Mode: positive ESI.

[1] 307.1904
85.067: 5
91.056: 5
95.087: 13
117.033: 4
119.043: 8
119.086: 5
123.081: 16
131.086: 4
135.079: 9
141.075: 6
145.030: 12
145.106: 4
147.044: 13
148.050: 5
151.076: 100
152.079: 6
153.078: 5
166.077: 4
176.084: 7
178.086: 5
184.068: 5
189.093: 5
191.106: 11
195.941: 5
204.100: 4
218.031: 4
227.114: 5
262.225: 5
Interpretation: Tentative composition C18H27O4+. tR 285 s.

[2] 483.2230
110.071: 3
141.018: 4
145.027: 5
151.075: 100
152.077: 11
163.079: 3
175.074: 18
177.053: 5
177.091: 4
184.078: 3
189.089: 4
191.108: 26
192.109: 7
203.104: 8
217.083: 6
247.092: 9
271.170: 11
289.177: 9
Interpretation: Tentative composition C24H35O10+. Another ion of the same compound would help confirm this. Estimated probability 0.70. tR 287 s.
Peak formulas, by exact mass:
- 145.027 C9H5O2+
- 151.075 C9H11O2+
- 175.074 C11H11O2+
- 177.091 C11H13O2+
- 271.170 C18H23O2+

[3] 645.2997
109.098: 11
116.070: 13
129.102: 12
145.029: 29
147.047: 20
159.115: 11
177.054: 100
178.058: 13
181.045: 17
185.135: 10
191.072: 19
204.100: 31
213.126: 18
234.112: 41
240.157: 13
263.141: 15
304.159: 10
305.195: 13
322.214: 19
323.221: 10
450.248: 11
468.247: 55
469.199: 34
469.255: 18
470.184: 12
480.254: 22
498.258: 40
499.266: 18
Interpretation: Low-mass fragments fit 129.102 C6H13N2O+, 116.070 C5H10NO2+. tR 287 s.

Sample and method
Source: Mus musculus
MS platform: maXis
Preparation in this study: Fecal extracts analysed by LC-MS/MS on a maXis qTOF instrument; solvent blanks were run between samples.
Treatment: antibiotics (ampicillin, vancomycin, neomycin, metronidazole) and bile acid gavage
Method: maXis qTOF, LC-MS/MS
Material: feces
Time: 24 hours
Project: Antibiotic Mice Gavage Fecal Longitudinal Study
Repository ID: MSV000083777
